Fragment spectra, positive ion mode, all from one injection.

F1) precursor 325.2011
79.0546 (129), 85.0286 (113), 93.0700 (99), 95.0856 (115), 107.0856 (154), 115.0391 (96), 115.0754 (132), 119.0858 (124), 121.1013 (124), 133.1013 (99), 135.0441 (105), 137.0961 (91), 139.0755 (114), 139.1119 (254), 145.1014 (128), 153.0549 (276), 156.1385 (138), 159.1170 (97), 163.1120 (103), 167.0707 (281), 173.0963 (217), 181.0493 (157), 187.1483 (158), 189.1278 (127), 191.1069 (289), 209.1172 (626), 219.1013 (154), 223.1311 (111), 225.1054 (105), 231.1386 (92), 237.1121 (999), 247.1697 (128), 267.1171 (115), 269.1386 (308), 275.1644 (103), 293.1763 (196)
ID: C18H29O5+; most likely C18H28O5 as [M+H]+. No structure assigned. tR 9.8 min.
Peaks:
  79.0546 C6H7+
  85.0286 C4H5O2+
  93.0700 C7H9+
  95.0856 C7H11+
  107.0856 C8H11+
  115.0391 C5H7O3+
  115.0754 C6H11O2+
  119.0858 C9H11+
  121.1013 C9H13+
  135.0441 C8H7O2+
  137.0961 C9H13O+
  139.0755 C8H11O2+
  139.1119 C9H15O+
  145.1014 C11H13+
  153.0549 C8H9O3+
  159.1170 C12H15+
  163.1120 C11H15O+
  167.0707 C9H11O3+
  173.0963 C12H13O+
  181.0493 C9H9O4+
  187.1483 C14H19+
  189.1278 C13H17O+
  191.1069 C12H15O2+
  209.1172 C12H17O3+
  231.1386 C15H19O2+
  237.1121 C13H17O4+
  247.1697 C16H23O2+
  269.1386 C14H21O5+
  275.1644 C17H23O3+

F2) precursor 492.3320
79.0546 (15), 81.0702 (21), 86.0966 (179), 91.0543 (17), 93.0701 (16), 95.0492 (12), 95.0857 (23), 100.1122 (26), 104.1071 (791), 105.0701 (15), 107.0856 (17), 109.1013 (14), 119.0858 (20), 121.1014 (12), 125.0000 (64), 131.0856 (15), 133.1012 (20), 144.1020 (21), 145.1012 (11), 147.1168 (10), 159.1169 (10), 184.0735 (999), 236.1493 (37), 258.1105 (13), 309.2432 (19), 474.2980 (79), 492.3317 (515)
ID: Ranked ion formulas (unconfirmed): C28H46NO6+ (score 0.87, explains 95%). Under C28H46NO6+: fragment formulas: 104.1071 C5H14NO+, 86.0966 C5H12N+. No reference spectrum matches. tR 9.4 min.

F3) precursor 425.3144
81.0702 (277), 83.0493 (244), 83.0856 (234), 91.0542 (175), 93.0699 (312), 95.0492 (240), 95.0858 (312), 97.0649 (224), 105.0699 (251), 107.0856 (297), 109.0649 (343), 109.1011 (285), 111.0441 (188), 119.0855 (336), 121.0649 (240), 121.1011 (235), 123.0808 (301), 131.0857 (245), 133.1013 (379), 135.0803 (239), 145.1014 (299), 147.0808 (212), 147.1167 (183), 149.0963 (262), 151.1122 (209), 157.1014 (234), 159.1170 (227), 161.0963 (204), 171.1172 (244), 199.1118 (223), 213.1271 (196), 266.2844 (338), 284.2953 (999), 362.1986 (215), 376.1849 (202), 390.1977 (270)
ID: C20H46N2O5P+; most likely C20H45N2O5P as [M+H]+. No structure assigned. tR 8.7 min.
Ranked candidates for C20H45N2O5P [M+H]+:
  CCCCCCCCCCCCCCCC(O)C(N)COP(=O)(O)OCCN (in silico) (10%)
  none of these (90%)
Peaks:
  81.0702 C6H9+
  83.0493 C5H7O+
  83.0856 C6H11+
  91.0542 C7H7+
  93.0699 C7H9+
  95.0492 C6H7O+
  95.0858 C7H11+
  97.0649 C6H9O+
  105.0699 C8H9+
  107.0856 C8H11+
  109.0649 C7H9O+
  109.1011 C8H13+
  111.0441 C6H7O2+
  119.0855 C9H11+
  121.0649 C8H9O+
  121.1011 C9H13+
  123.0808 C8H11O+
  131.0857 C10H11+
  135.0803 C9H11O+
  145.1014 C11H13+
  147.0808 C10H11O+
  147.1167 C11H15+
  149.0963 C10H13O+
  151.1122 C10H15O+
  157.1014 C12H13+
  159.1170 C12H15+
  161.0963 C11H13O+
  171.1172 C13H15+
  199.1118 C14H15O+
  213.1271 C15H17O+
  266.2844 C18H36N+
  284.2953 C18H38NO+

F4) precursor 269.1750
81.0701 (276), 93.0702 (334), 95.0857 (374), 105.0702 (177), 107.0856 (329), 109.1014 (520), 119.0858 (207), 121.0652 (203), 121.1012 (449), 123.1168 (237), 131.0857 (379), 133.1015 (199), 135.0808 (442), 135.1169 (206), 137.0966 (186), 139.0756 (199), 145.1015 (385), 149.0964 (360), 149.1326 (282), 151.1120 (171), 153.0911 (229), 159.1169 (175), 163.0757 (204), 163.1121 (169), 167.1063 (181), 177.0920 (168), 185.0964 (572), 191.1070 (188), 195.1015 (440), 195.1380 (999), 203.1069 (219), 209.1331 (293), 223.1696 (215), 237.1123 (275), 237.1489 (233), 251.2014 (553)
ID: C15H25O4+; most likely C15H24O4 as [M+H]+. No structure assigned. A better scan would help confirm this. tR 9.8 min.
Peaks:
  81.0701 C6H9+
  93.0702 C7H9+
  95.0857 C7H11+
  105.0702 C8H9+
  107.0856 C8H11+
  109.1014 C8H13+
  119.0858 C9H11+
  121.0652 C8H9O+
  121.1012 C9H13+
  123.1168 C9H15+
  131.0857 C10H11+
  135.0808 C9H11O+
  135.1169 C10H15+
  137.0966 C9H13O+
  139.0756 C8H11O2+
  145.1015 C11H13+
  149.0964 C10H13O+
  149.1326 C11H17+
  151.1120 C10H15O+
  153.0911 C9H13O2+
  159.1169 C12H15+
  163.1121 C11H15O+
  167.1063 C10H15O2+
  185.0964 C13H13O+
  191.1070 C12H15O2+
  195.1015 C11H15O3+
  195.1380 C12H19O2+
  203.1069 C13H15O2+
  223.1696 C14H23O2+
  237.1489 C14H21O3+

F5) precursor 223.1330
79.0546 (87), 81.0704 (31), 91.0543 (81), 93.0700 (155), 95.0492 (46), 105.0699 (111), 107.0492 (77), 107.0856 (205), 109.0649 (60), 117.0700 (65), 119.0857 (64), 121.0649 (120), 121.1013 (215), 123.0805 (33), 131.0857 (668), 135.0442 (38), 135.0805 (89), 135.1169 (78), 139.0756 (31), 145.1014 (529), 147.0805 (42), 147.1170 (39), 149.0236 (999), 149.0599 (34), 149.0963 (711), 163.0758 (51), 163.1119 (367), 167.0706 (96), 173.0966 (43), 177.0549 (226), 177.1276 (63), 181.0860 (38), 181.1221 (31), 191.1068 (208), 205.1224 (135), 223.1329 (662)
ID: Composition C13H19O3+; not identified further. tR 9.3 min.
Peaks:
  79.0546 C6H7+
  91.0543 C7H7+
  93.0700 C7H9+
  95.0492 C6H7O+
  105.0699 C8H9+
  107.0492 C7H7O+
  107.0856 C8H11+
  109.0649 C7H9O+
  117.0700 C9H9+
  119.0857 C9H11+
  121.0649 C8H9O+
  121.1013 C9H13+
  131.0857 C10H11+
  135.0805 C9H11O+
  135.1169 C10H15+
  145.1014 C11H13+
  147.0805 C10H11O+
  149.0963 C10H13O+
  163.0758 C10H11O2+
  163.1119 C11H15O+
  167.0706 C9H11O3+
  173.0966 C12H13O+
  177.1276 C12H17O+
  191.1068 C12H15O2+
  205.1224 C13H17O2+
  223.1329 C13H19O3+ precursor

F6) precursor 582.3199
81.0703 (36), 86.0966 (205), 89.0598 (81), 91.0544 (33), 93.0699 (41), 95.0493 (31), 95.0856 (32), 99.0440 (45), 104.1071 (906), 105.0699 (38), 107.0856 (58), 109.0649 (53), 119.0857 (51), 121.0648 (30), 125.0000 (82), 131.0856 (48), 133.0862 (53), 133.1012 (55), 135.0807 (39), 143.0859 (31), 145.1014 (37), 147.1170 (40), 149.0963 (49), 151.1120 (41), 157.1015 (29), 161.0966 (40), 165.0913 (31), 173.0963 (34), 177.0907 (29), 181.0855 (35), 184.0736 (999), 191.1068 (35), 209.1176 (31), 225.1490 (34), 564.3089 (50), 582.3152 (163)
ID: Best ion formula, uncertain: C30H49NO8P+. Class: Glycerophospholipids. tR 8.8 min.
Peaks:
  86.0966 C5H12N+
  93.0699 C7H9+
  99.0440 C5H7O2+
  104.1071 C5H14NO+
  107.0856 C8H11+
  109.0649 C7H9O+
  119.0857 C9H11+
  125.0000 C2H6O4P+
  131.0856 C10H11+
  149.0963 C10H13O+
  151.1120 C10H15O+
  161.0966 C11H13O+
  184.0736 C5H15NO4P+
  564.3089 C30H47NO7P+
  582.3152 C30H49NO8P+ precursor

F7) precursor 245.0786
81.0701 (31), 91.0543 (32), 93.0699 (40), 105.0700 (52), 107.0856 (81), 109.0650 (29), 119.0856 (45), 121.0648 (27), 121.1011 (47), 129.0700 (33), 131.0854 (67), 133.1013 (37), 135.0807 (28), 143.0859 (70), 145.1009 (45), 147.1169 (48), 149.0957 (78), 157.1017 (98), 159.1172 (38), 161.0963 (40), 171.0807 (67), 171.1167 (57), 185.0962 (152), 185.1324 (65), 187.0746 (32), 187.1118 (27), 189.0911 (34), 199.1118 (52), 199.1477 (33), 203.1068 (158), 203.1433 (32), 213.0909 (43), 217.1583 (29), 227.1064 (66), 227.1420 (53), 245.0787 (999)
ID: Best ion formula, uncertain: C12H14NaO4+. tR 8.9 min.
Peaks:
  81.0701 C6H9+
  91.0543 C7H7+
  93.0699 C7H9+
  105.0700 C8H9+
  107.0856 C8H11+
  109.0650 C7H9O+
  119.0856 C9H11+
  121.0648 C8H9O+
  121.1011 C9H13+
  129.0700 C10H9+
  131.0854 C10H11+
  135.0807 C9H11O+
  143.0859 C11H11+
  149.0957 C10H13O+
  161.0963 C11H13O+
  171.0807 C12H11O+
  187.0746 C12H11O2+
  245.0787 C12H14NaO4+ precursor

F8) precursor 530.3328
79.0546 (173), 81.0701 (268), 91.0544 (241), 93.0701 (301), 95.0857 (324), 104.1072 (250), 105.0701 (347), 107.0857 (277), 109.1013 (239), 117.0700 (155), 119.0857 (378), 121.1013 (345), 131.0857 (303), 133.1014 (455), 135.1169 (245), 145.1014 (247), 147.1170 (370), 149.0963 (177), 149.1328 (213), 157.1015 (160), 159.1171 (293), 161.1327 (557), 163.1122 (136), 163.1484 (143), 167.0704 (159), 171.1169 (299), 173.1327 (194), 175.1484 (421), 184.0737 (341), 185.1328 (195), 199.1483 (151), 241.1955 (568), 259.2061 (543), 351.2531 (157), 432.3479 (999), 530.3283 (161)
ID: Ranked ion formulas (unconfirmed): C27H48NO9+ (score 0.82, explains 92%). Under C27H48NO9+: peaks explained: 351.2531 C21H35O4+, 259.2061 C18H27O+, 241.1955 C18H25+, 199.1483 C15H19+, 185.1328 C14H17+, 175.1484 C13H19+, 173.1327 C13H17+, 171.1169 C13H15+, 167.0704 C9H11O3+, 163.1484 C12H19+, 163.1122 C11H15O+, 161.1327 C12H17+, 159.1171 C12H15+, 157.1015 C12H13+, 149.1328 C11H17+, 149.0963 C10H13O+, 147.1170 C11H15+, 145.1014 C11H13+, 135.1169 C10H15+, 131.0857 C10H11+, 121.1013 C9H13+, 119.0857 C9H11+, 117.0700 C9H9+, 109.1013 C8H13+, 107.0857 C8H11+, 105.0701 C8H9+, 95.0857 C7H11+, 93.0701 C7H9+, 91.0544 C7H7+, 81.0701 C6H9+, 79.0546 C6H7+. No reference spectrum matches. tR 9.6 min.

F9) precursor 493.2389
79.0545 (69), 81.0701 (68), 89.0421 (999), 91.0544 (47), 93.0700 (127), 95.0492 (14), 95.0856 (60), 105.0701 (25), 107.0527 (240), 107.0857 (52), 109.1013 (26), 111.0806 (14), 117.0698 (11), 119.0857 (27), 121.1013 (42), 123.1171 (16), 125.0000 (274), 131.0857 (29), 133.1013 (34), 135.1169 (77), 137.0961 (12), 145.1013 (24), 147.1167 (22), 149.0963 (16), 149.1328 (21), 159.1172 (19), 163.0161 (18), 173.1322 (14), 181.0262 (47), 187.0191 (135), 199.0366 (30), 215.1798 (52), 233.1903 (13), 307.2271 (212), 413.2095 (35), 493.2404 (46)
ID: Fragments with one fitting formula: 135.1169 C10H15+, 107.0857 C8H11+, 95.0856 C7H11+, 93.0700 C7H9+, 81.0701 C6H9+, 79.0545 C6H7+. Formula: undetermined. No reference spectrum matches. tR 9.0 min.

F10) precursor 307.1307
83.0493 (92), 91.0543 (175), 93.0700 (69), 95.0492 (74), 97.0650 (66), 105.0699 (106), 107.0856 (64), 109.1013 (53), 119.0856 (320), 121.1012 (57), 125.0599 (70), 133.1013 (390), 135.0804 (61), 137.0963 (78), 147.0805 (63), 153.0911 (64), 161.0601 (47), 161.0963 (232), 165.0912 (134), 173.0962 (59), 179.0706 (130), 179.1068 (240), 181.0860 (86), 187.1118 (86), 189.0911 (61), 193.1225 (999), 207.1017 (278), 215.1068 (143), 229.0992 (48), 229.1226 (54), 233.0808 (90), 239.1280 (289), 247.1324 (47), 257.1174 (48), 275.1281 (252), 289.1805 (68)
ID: Best ion formula, uncertain: C14H24ClO5+. This ion alone may not settle the call. tR 9.3 min.
Peaks:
  83.0493 C5H7O+
  91.0543 C7H7+
  93.0700 C7H9+
  95.0492 C6H7O+
  97.0650 C6H9O+
  105.0699 C8H9+
  107.0856 C8H11+
  109.1013 C8H13+
  119.0856 C9H11+
  121.1012 C9H13+
  125.0599 C7H9O2+
  135.0804 C9H11O+
  137.0963 C9H13O+
  147.0805 C10H11O+
  153.0911 C9H13O2+
  161.0601 C10H9O2+
  161.0963 C11H13O+
  165.0912 C10H13O2+
  173.0962 C12H13O+
  179.1068 C11H15O2+
  187.1118 C13H15O+
  189.0911 C12H13O2+
  193.1225 C12H17O2+
  207.1017 C12H15O3+
  229.0992 C12H18ClO2+
  239.1280 C13H19O4+

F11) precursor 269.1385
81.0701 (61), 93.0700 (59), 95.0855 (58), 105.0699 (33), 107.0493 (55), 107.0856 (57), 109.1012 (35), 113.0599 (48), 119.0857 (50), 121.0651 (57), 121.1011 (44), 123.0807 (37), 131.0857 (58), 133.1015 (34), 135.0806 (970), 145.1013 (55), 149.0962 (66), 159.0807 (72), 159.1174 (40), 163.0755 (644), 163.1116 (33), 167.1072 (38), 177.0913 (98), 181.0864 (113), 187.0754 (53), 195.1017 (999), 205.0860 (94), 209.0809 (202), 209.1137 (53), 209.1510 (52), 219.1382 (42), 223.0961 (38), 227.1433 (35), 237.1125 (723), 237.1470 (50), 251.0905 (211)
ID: C14H21O5+; most likely C14H20O5 as [M+H]+. No structure assigned. tR 9.6 min.
Peaks:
  81.0701 C6H9+
  93.0700 C7H9+
  95.0855 C7H11+
  107.0493 C7H7O+
  107.0856 C8H11+
  113.0599 C6H9O2+
  119.0857 C9H11+
  121.0651 C8H9O+
  121.1011 C9H13+
  131.0857 C10H11+
  135.0806 C9H11O+
  145.1013 C11H13+
  149.0962 C10H13O+
  159.0807 C11H11O+
  163.0755 C10H11O2+
  177.0913 C11H13O2+
  181.0864 C10H13O3+
  187.0754 C12H11O2+
  195.1017 C11H15O3+
  205.0860 C12H13O3+
  209.0809 C11H13O4+
  237.1125 C13H17O4+

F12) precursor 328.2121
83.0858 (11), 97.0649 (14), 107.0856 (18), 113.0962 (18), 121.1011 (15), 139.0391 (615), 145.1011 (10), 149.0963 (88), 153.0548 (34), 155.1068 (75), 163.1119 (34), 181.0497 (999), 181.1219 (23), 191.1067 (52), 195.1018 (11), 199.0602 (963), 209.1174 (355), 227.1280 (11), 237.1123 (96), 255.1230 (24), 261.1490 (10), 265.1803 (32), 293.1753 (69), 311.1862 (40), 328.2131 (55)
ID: C17H30NO5+; most likely C17H26O5 as [M+NH4]+. No structure assigned. tR 9.1 min.
Peaks:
  139.0391 C7H7O3+
  149.0963 C10H13O+
  155.1068 C9H15O2+
  199.0602 C9H11O5+
  209.1174 C12H17O3+
  293.1753 C17H25O4+
  328.2131 C17H30NO5+ precursor

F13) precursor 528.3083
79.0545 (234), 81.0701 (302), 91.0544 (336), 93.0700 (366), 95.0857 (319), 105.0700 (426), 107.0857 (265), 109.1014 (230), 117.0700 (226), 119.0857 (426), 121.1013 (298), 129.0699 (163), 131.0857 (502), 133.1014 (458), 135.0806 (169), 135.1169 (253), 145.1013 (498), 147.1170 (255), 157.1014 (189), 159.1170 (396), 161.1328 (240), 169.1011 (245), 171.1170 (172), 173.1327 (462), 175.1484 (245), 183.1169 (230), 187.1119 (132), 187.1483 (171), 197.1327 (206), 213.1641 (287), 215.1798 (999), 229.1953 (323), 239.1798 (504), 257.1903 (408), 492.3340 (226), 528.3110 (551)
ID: Tentatively the lipid LPC 19:5 (C27H46NO7P, [M+H]+). A better scan would help confirm this. tR 9.5 min.
Peaks:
  79.0545 C6H7+
  81.0701 C6H9+
  91.0544 C7H7+
  93.0700 C7H9+
  95.0857 C7H11+
  105.0700 C8H9+
  107.0857 C8H11+
  109.1014 C8H13+
  117.0700 C9H9+
  119.0857 C9H11+
  121.1013 C9H13+
  129.0699 C10H9+
  131.0857 C10H11+
  135.0806 C9H11O+
  135.1169 C10H15+
  145.1013 C11H13+
  147.1170 C11H15+
  157.1014 C12H13+
  159.1170 C12H15+
  161.1328 C12H17+
  169.1011 C13H13+
  171.1170 C13H15+
  173.1327 C13H17+
  175.1484 C13H19+
  183.1169 C14H15+
  187.1119 C13H15O+
  187.1483 C14H19+
  197.1327 C15H17+
  213.1641 C16H21+
  215.1798 C16H23+
  229.1953 C17H25+
  239.1798 C18H23+
  257.1903 C18H25O+
  528.3110 C27H47NO7P+ precursor

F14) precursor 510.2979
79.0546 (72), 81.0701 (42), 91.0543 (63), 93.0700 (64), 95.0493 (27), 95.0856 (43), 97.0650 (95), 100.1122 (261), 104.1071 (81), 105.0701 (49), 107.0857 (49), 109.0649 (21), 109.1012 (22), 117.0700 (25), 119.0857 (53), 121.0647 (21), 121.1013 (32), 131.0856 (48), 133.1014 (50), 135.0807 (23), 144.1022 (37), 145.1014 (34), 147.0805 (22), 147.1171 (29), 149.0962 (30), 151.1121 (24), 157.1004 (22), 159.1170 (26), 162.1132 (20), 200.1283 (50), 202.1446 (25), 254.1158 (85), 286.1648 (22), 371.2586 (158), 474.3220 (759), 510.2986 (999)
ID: Losses from the precursor: HCl to 474.3220. Fragments with one fitting formula: 131.0856 C10H11+, 119.0857 C9H11+, 107.0857 C8H11+, 105.0701 C8H9+, 104.1071 C5H14NO+, 100.1122 C6H14N+, 97.0650 C6H9O+, 95.0856 C7H11+, 93.0700 C7H9+, 91.0543 C7H7+, 81.0701 C6H9+, 79.0546 C6H7+. Formula: undetermined. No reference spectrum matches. tR 9.7 min.

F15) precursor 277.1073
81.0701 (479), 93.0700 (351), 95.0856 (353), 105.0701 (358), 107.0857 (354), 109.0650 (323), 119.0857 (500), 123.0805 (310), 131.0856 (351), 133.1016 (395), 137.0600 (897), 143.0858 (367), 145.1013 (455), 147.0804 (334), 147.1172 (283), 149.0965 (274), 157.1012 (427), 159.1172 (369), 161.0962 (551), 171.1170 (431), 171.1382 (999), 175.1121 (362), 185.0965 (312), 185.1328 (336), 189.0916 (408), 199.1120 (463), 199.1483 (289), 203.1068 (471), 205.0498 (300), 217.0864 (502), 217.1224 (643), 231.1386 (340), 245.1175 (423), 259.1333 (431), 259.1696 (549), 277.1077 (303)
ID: Best ion formula, uncertain: C15H17O5+. tR 8.8 min.
Peaks:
  81.0701 C6H9+
  93.0700 C7H9+
  95.0856 C7H11+
  105.0701 C8H9+
  107.0857 C8H11+
  109.0650 C7H9O+
  119.0857 C9H11+
  123.0805 C8H11O+
  131.0856 C10H11+
  137.0600 C8H9O2+
  143.0858 C11H11+
  145.1013 C11H13+
  147.0804 C10H11O+
  147.1172 C11H15+
  149.0965 C10H13O+
  157.1012 C12H13+
  159.1172 C12H15+
  161.0962 C11H13O+
  171.1170 C13H15+
  175.1121 C12H15O+
  185.0965 C13H13O+
  189.0916 C12H13O2+
  199.1120 C14H15O+
  203.1068 C13H15O2+
  205.0498 C11H9O4+
  217.0864 C13H13O3+
  277.1077 C15H17O5+ precursor

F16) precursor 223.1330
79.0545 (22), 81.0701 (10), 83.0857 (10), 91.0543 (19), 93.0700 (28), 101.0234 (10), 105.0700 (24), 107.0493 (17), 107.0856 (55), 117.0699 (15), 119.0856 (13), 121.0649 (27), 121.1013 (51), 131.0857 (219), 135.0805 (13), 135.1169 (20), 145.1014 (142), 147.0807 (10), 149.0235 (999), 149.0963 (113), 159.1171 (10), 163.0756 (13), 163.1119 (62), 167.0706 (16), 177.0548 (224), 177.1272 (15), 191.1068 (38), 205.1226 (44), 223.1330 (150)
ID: C13H19O3+; most likely C13H18O3 as [M+H]+. No structure assigned. Some main peaks are unassigned, so the spectrum may be mixed. tR 9.0 min.

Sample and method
Source given for the study: Ocean Environmental Samples
MS platform: Q Exactive
Sample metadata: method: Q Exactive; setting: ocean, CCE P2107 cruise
Title: 220420 CCEP2107JA EnvMetabOrbi
Tags: Ocean
